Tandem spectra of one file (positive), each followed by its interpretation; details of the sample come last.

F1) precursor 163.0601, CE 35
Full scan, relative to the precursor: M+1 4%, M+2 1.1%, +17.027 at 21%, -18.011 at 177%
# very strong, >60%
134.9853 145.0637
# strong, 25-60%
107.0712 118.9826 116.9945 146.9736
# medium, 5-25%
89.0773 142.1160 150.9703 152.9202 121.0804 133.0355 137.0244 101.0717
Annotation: Ion formula probably C6H11O5+. This ion alone may not settle the call. Much of the strong signal is not assigned to this ion. RT = 682 s

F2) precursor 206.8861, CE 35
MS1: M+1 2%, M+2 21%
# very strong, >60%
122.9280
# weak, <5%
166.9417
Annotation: Likely inorganic or metal-containing ion. RT = 338 s

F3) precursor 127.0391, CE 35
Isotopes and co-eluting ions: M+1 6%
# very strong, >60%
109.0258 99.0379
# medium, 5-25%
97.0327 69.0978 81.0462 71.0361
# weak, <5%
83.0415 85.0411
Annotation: Ion formula probably C6H7O3+. Much of the strong signal is not assigned to this ion. RT = 426 s

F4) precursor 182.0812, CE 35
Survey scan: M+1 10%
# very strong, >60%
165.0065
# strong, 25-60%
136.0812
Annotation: Ion formula probably C9H12NO3+. This scan alone may not settle the call. Much of the strong signal is not assigned to this ion. RT = 709 s

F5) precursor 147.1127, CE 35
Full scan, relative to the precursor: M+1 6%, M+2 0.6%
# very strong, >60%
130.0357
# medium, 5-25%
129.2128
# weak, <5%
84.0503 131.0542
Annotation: Ion formula probably C6H15N2O2+. Much of the strong signal is not assigned to this ion. RT = 311 s

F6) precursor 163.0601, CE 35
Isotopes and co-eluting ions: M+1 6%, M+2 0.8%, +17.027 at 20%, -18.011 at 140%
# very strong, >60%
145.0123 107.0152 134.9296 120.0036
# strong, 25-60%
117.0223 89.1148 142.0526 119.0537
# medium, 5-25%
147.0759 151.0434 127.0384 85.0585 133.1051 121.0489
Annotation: Ion formula probably C6H11O5+. This ion alone may not settle the call. Much of the strong signal is not assigned to this ion. RT = 662 s

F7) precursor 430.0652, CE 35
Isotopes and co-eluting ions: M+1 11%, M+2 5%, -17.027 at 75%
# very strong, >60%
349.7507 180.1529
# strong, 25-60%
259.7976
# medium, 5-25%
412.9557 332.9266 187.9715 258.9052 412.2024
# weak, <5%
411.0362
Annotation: Likely inorganic or metal-containing ion. RT = 869 s

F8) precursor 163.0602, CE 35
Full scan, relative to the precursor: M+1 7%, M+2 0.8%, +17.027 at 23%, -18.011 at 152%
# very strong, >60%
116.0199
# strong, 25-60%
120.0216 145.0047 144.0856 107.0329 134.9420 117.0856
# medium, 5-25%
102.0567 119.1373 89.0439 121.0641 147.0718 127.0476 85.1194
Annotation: Ion formula probably C6H11O5+. This ion alone may not settle the call. Much of the strong signal is not assigned to this ion. RT = 595 s

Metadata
Listed for the study as a whole: Jatropha curcas, blank sample
MS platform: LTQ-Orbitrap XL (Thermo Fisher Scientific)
Sample: dev stage: stage 3; isolate: KDRI2022_SE15_JC0003; tissue: fruit
Dataset: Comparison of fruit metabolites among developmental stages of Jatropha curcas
